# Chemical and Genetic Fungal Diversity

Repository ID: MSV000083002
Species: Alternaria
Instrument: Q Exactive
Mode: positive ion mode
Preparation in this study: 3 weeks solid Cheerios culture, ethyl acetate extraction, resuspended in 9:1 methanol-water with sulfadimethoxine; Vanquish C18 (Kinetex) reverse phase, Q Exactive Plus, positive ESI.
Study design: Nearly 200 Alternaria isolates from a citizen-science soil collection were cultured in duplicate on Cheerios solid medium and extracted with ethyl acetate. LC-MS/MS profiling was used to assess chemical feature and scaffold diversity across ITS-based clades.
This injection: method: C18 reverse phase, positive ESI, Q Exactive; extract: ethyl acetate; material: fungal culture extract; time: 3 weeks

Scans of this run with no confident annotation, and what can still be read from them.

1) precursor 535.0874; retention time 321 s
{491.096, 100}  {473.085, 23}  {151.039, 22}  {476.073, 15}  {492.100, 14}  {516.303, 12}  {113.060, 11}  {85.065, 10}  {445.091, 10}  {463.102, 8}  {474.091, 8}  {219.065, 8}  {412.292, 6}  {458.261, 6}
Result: By mass alone: 113.060 C6H9O2+, 85.065 C5H9O+. Formula candidates: C27H19O12+, score 0.27. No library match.

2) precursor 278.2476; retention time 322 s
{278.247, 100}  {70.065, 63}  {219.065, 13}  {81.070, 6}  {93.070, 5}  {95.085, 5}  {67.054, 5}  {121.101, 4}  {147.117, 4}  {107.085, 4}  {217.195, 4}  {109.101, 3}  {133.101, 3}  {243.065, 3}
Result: Ion C18H32NO+, likely [M+H]+ of C18H31NO; structure open. A better scan would help confirm this. Estimated probability 0.77.
Peaks: 67.054: C5H7+; 70.065: C4H8N+; 81.070: C6H9+; 93.070: C7H9+; 95.085: C7H11+; 107.085: C8H11+; 109.101: C8H13+; 121.101: C9H13+; 133.101: C10H13+; 147.117: C11H15+; 217.195: C16H25+ (C2H7NO lost); 278.247: precursor

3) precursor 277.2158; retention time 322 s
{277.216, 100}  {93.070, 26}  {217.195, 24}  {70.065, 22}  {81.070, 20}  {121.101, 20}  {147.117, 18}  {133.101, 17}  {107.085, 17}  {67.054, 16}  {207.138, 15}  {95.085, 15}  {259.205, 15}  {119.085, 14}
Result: Neutral losses: H2O to 259.205, C2H4O2 to 217.195. By mass alone: 147.117 C11H15+, 133.101 C10H13+, 121.101 C9H13+, 119.085 C9H11+, 107.085 C8H11+, 95.085 C7H11+, 93.070 C7H9+, 81.070 C6H9+, 70.065 C4H8N+, 67.054 C5H7+. No confident formula. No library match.

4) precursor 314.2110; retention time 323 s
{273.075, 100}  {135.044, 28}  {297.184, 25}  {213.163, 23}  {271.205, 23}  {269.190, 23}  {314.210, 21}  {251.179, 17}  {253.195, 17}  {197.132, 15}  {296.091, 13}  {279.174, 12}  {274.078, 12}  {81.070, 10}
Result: Ion formula probably C20H28NO2+. Estimated probability 0.61.
Peaks: 81.070: C6H9+; 135.044: C8H7O2+; 197.132: C15H17+; 213.163: C16H21+; 251.179: C19H23+ (CH5NO2 lost); 253.195: C19H25+ (CH3NO2 lost); 269.190: C19H25O+ (CH3NO lost); 271.205: C19H27O+ (HNCO lost); 279.174: C20H23O+ (H2O + NH3 lost); 297.184: C20H25O2+ (NH3 lost); 314.210: precursor

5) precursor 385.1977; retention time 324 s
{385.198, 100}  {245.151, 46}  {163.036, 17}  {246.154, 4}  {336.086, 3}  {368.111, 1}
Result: Ion C21H30NaO5+, likely [M+Na]+ of C21H30O5; structure open. Estimated probability 0.72.
Ranked candidates for C21H30O5 [M+Na]+: Talarolutin A, CC1CC(=O)C2=C(O1)OC1(C)CCC3C(C)(C)C(O)CC(=O)C3(C)C1C2 0.06; CC1CC(=O)C2=C(O1)OC1(C)CCC3(O)C(C)(C)CCC(=O)C3(C)C1C2 0.04; something else 0.90
Peaks: 163.036: C7H8NaO3+; 245.151: C14H22NaO2+; 385.198: precursor

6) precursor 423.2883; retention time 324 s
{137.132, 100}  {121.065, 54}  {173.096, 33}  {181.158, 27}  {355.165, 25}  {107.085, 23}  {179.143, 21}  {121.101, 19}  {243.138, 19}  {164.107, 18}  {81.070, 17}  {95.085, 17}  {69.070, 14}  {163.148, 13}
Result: Ion formula probably C28H39O3+. A better scan would help confirm this. Estimated probability 0.85.
Peaks: 69.070: C5H9+; 81.070: C6H9+; 95.085: C7H11+; 107.085: C8H11+; 121.065: C8H9O+; 121.101: C9H13+; 137.132: C10H17+; 163.148: C12H19+; 173.096: C12H13O+; 179.143: C12H19O+; 181.158: C12H21O+; 243.138: C16H19O2+

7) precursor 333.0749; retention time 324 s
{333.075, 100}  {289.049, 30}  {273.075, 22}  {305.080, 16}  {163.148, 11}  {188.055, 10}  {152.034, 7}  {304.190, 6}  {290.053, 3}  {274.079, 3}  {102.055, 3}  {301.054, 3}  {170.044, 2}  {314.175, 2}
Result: Ion C20H13O5+, likely [M+H]+ of C20H12O5; structure open.

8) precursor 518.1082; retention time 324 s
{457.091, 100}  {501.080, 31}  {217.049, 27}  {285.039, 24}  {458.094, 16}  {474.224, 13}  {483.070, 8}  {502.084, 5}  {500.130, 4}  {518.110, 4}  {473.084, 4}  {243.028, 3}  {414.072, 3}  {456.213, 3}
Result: Ion formula probably C27H20NO10+. Estimated probability 0.51.
Peaks: 217.049: C12H9O4+; 285.039: C15H9O6+; 457.091: C26H17O8+ (CH3NO2 lost); 483.070: C27H15O9+ (H2O + NH3 lost); 501.080: C27H17O10+ (NH3 lost); 518.110: precursor

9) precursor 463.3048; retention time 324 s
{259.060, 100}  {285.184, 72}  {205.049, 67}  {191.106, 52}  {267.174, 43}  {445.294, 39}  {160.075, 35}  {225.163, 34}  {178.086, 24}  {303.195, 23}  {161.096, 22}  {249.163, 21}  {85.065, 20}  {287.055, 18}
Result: Ion C27H43O6+, likely [M+H]+ of C27H42O6; structure open. Estimated probability 0.88.
Peaks: 85.065: C5H9O+; 161.096: C11H13O+; 191.106: C12H15O2+; 205.049: C11H9O4+; 225.163: C17H21+; 249.163: C19H21+; 285.184: C19H25O2+; 303.195: C19H27O3+; 445.294: C27H41O5+ (H2O lost)

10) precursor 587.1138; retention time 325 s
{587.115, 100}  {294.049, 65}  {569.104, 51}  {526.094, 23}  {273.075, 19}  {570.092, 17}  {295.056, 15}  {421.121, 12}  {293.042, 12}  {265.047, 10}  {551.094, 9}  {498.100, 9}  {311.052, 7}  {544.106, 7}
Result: Ion formula probably C29H24NaO12+. This ion alone may not settle the call. Estimated probability 0.61.
Peaks: 265.047: C14H10NaO4+; 273.075: C15H13O5+; 293.042: C15H10NaO5+; 294.049: C15H11NaO5+•; 311.052: C15H12NaO6+; 569.104: C29H22NaO11+ (H2O lost); 587.115: precursor

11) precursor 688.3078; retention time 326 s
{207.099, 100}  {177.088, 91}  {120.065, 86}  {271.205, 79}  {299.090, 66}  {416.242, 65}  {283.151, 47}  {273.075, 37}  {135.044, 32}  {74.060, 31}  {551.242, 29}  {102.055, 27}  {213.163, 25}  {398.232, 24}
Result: By mass alone: 120.065 C4H10NO3+, 102.055 C4H8NO2+, 74.060 C3H8NO+. Formula candidates: C37H47NNaO10+, score 0.23. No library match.

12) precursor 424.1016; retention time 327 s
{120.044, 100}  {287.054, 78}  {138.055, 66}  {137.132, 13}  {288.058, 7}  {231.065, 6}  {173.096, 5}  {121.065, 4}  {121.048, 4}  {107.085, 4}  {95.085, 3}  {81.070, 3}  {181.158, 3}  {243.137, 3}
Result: Formula candidates: C14H22N3O10S+, score 0.77. The first would be C14H21N3O10S as [M+H]+. Under C14H22N3O10S+: peaks explained: 287.054 C7H15N2O8S+, 173.096 C12H13O+, 138.055 C7H8NO2+, 137.132 C10H17+, 121.065 C8H9O+, 120.044 C7H6NO+. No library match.

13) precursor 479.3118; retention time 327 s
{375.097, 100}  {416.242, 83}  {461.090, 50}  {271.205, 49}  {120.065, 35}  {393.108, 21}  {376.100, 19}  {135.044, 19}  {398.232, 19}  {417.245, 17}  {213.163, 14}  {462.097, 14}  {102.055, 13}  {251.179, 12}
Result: By mass alone: 120.065 C4H10NO3+, 102.055 C4H8NO2+. No confident formula. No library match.

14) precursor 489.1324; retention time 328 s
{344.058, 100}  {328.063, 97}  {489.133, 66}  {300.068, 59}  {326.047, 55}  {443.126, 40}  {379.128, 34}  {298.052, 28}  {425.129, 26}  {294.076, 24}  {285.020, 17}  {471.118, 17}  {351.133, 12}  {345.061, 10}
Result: Neutral losses: CH2O2 to 443.126. No confident formula. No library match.

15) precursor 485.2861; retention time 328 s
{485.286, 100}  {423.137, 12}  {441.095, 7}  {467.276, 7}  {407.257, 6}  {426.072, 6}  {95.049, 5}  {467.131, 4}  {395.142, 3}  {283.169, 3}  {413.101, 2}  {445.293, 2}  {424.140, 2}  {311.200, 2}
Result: The ion is C27H42NaO6+. A better scan would help confirm this.

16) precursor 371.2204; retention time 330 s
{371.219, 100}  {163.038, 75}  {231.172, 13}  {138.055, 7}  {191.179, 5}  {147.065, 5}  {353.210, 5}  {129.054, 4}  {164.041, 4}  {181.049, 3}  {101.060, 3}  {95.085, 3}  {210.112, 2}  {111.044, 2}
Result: Ion formula probably C23H31O4+. A better scan would help confirm this. Estimated probability 0.89.
Peaks: 129.054: C6H9O3+; 147.065: C6H11O4+; 163.038: C9H7O3+; 181.049: C9H9O4+; 191.179: C14H23+; 353.210: C23H29O3+ (H2O lost); 371.219: precursor

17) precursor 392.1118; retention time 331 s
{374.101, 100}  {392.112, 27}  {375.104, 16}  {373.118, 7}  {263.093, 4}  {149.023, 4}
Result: Ion formula probably C22H18NO6+. Estimated probability 0.69.
Peaks: 149.023: C8H5O3+; 374.101: C22H16NO5+ (H2O lost); 392.112: precursor

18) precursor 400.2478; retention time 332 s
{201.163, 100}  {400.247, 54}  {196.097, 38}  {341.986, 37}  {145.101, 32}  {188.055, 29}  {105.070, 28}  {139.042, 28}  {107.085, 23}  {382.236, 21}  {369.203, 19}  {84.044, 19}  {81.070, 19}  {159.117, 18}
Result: [M+H]+ of C24H33NO4, probably Altersetin, CC=CC=CC1C=CC2CC(C)CCC2C1(C)C(O)=C1C(=O)NC(C(C)O)C1=O. Estimated probability 0.78.
Ranked candidates for C24H33NO4 [M+H]+: Altersetin, CC=CC=CC1C=CC2CC(C)CCC2C1(C)C(O)=C1C(=O)NC(C(C)O)C1=O 0.78; CC=CC=CC1C=CC2CC(C)CCC2C1(C)C(O)=C1C(=O)C(CO)N(C)C1=O 0.10; something else 0.12
Peaks: 81.070: C6H9+; 84.044: C4H6NO+; 105.070: C8H9+; 107.085: C8H11+; 145.101: C11H13+; 159.117: C12H15+; 196.097: C10H14NO3+; 201.163: C15H21+; 382.236: C24H32NO3+ (H2O lost); 400.247: precursor

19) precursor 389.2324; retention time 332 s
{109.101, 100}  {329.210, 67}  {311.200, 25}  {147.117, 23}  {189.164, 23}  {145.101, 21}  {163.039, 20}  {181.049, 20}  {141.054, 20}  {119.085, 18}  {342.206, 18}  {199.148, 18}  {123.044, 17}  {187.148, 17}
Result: Ion C23H33O5+, likely [M+H]+ of C23H32O5; structure open. Class: Prenol lipids. Estimated probability 0.86.
Ranked candidates for C23H32O5 [M+H]+: Tricycloalternarene b, CC(=O)OCC(C)=CCCC(C)C1=CCC2(C)OC3=C(CC12)C(=O)C(O)CC3 0.11; CC(=O)OC(C)(C)C=CCC(C)C1=CCC2(C)OC3=C(CC12)C(=O)C(O)CC3 (in silico) 0.04; CC(=O)OCC(C)=CCCC(C)C1=CCC2(C)OC3=C(CC12)C(=O)CCC3O (in silico) 0.04; something else 0.81
Peaks: 109.101: C8H13+; 119.085: C9H11+; 123.044: C7H7O2+; 141.054: C7H9O3+; 145.101: C11H13+; 147.117: C11H15+; 163.039: C9H7O3+; 181.049: C9H9O4+; 187.148: C14H19+; 189.164: C14H21+; 199.148: C15H19+; 311.200: C21H27O2+ (C2H6O3 lost); 329.210: C21H29O3+ (C2H4O2 lost)

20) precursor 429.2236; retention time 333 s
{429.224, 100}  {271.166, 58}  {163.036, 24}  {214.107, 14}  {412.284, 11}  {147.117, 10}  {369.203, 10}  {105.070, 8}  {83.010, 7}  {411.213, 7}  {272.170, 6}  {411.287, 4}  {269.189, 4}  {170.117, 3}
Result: Ion C23H34NaO6+, likely [M+Na]+ of C23H34O6; structure open. Estimated probability 0.81.
Peaks: 83.010: C2H4NaO2+; 105.070: C8H9+; 147.117: C11H15+; 163.036: C7H8NaO3+; 269.189: C19H25O+; 271.166: C16H24NaO2+; 369.203: C21H30NaO4+ (C2H4O2 lost); 411.213: C23H32NaO5+ (H2O lost); 429.224: precursor

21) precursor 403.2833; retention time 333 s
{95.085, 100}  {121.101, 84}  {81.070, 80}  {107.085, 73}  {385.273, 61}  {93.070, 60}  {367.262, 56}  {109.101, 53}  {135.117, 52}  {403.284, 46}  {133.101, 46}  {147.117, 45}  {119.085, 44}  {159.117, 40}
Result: [M+H]+ of C25H38O4; best candidate, uncertain: terpestacin, CC1=CCC2(C)C(=O)C(O)=C(C(C)CO)C2CC=C(C)C(O)CCC(C)=CCC1. Estimated probability 0.51.
Ranked candidates for C25H38O4 [M+H]+: terpestacin, CC1=CCC2(C)C(=O)C(O)=C(C(C)CO)C2CC=C(C)C(O)CCC(C)=CCC1 0.51; something else 0.49
Peaks: 81.070: C6H9+; 93.070: C7H9+; 95.085: C7H11+; 107.085: C8H11+; 109.101: C8H13+; 119.085: C9H11+; 121.101: C9H13+; 133.101: C10H13+; 135.117: C10H15+; 147.117: C11H15+; 159.117: C12H15+; 367.262: C25H35O2+ (2 H2O lost); 385.273: C25H37O3+ (H2O lost); 403.284: precursor

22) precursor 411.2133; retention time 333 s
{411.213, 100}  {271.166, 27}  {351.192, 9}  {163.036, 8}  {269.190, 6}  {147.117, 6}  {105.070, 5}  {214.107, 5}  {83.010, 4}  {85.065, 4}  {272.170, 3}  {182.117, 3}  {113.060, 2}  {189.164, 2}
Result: Ion C23H32NaO5+, likely [M+Na]+ of C23H32O5; structure open. Estimated probability 0.89.
Peaks: 83.010: C2H4NaO2+; 85.065: C5H9O+; 105.070: C8H9+; 113.060: C6H9O2+; 147.117: C11H15+; 163.036: C7H8NaO3+; 189.164: C14H21+; 269.190: C19H25O+; 271.166: C16H24NaO2+; 351.192: C21H28NaO3+ (C2H4O2 lost); 411.213: precursor

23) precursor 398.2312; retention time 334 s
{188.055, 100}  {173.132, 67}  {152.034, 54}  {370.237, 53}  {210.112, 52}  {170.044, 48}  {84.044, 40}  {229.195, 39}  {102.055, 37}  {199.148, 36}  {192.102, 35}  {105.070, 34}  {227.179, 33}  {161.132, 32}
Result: Neutral losses: CO to 370.237. By mass alone: 173.132 C13H17+, 170.044 C7H8NO4+, 161.132 C12H17+, 105.070 C8H9+, 102.055 C4H8NO2+, 84.044 C4H6NO+. No confident formula. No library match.

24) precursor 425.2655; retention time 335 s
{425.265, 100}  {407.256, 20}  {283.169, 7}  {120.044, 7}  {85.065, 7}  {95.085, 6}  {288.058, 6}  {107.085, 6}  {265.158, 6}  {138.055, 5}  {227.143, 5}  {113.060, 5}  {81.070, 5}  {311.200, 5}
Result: Ion C25H38NaO4+, likely [M+Na]+ of C25H38O4; structure open. A better scan would help confirm this. Estimated probability 0.82.
Ranked candidates for C25H38O4 [M+Na]+: Oxprenoate, CCCC1CC2=CC(=O)CCC2(C)C2CCC3(C)C(CCC3(O)CCC(=O)O)C12 0.18; CC(C)=CC1CC(C)C2(CCC3(C)CC4C5C(=CCC32)COC5(O)CC4(C)O)O1 0.10; Drophiobolin A, CC1=CC(=O)C2C(C=O)=CCC3C(C)(CCC3(O)C(C)CCCC(C)(C)O)CC12 0.07; CC(C)=CC1CC(C)C2(CCC3(C)CC4C5C(=CCC32)C(O)OC5CC4(C)O)O1 0.06; something else 0.59
Peaks: 81.070: C6H9+; 85.065: C5H9O+; 95.085: C7H11+; 107.085: C8H11+; 113.060: C6H9O2+; 227.143: C16H19O+; 283.169: C19H23O2+; 311.200: C21H27O2+; 407.256: C25H36NaO3+ (H2O lost); 425.265: precursor

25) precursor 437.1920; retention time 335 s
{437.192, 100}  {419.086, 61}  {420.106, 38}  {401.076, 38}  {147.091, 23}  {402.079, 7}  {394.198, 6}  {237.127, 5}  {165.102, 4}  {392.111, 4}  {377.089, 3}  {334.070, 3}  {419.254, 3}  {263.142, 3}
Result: Ion formula probably C24H30NaO6+. A better scan would help confirm this. Much of the strong signal is not assigned to this ion.

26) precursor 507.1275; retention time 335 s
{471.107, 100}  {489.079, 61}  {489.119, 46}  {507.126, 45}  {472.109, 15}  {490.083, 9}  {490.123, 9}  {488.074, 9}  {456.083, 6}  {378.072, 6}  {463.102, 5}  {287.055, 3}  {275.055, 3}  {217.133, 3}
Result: Ion C27H23O10+, likely [M+H]+ of C27H22O10; structure open.

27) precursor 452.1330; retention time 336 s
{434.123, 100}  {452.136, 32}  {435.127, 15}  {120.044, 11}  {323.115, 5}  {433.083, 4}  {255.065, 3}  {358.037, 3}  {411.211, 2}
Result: Ion formula probably C24H22NO8+. This ion alone may not settle the call. Estimated probability 0.64.
Peaks: 120.044: C7H6NO+; 434.123: C24H20NO7+ (H2O lost); 452.136: precursor

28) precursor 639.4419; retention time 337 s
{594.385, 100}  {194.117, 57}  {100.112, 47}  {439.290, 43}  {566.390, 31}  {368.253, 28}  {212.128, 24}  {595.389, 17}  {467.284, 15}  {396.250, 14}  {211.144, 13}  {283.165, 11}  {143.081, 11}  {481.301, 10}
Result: Neutral losses: C2H7N to 594.385. By mass alone: 143.081 C6H11N2O2+, 100.112 C6H14N+. No confident formula. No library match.

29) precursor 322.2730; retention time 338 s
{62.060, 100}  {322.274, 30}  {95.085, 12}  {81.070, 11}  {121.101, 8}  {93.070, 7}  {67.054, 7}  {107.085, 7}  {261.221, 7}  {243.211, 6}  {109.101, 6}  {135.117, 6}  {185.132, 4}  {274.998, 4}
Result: Tentatively the lipid NAE 18:3 (C20H35NO2, [M+H]+). Estimated probability 0.97.
Peaks: 62.060: C2H8NO+; 67.054: C5H7+; 81.070: C6H9+; 93.070: C7H9+; 95.085: C7H11+; 107.085: C8H11+; 109.101: C8H13+; 121.101: C9H13+; 135.117: C10H15+; 243.211: C18H27+ (C2H9NO2 lost); 261.221: C18H29O+ (C2H7NO lost); 322.274: precursor
